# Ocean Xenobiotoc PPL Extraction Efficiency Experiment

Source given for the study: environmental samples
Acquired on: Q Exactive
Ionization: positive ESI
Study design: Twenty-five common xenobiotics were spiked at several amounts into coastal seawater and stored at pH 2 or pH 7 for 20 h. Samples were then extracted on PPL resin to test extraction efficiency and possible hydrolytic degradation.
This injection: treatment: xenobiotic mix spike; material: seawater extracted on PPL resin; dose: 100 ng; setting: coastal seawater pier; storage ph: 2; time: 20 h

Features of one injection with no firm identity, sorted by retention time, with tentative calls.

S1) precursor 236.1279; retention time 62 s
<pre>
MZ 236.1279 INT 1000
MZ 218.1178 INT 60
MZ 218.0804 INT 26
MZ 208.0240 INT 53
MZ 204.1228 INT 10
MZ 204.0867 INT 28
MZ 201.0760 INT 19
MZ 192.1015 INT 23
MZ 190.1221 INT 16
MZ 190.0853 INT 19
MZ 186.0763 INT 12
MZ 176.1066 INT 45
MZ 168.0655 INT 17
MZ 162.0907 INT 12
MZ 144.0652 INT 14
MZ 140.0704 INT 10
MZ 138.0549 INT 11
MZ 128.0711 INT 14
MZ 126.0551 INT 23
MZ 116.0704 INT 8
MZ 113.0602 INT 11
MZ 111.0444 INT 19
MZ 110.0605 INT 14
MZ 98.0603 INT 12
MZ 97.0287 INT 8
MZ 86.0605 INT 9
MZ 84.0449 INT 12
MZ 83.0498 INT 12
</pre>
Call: Precursor loses H2O to 218.1178, CH2O2 to 190.1221, C2H4O2 to 176.1066, C5H8 to 168.0655. Composition C13H18NO3+; not identified further. This scan alone may not settle the call. (p = 0.93)

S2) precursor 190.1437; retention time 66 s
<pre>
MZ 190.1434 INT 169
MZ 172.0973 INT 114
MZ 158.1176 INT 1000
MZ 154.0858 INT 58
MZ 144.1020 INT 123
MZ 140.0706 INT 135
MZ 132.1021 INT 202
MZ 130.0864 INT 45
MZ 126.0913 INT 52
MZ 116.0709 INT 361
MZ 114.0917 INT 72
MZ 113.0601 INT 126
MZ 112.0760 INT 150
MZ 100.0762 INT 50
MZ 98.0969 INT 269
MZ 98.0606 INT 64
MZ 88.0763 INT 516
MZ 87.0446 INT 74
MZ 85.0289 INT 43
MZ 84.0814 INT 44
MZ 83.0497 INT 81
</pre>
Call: Precursor loses CH4O to 158.1176, C2H6O to 144.1020. Likely formula C9H19NO3 ([M+H]+, ion C9H20NO3+). (p = 0.83)

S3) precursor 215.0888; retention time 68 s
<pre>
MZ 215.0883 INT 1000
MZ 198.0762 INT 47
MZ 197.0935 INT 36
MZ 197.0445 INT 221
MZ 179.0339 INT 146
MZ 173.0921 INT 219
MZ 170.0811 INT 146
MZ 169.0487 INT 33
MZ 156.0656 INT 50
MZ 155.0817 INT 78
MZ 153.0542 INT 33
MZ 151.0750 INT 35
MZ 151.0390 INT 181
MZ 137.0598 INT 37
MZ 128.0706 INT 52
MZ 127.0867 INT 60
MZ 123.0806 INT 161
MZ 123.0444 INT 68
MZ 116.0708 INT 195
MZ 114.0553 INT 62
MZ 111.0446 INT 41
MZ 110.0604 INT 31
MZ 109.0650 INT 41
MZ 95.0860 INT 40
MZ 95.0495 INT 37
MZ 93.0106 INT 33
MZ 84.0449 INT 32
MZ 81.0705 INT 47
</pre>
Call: Precursor loses C2H6O to 169.0487. Tentative composition C8H16NaO5+.
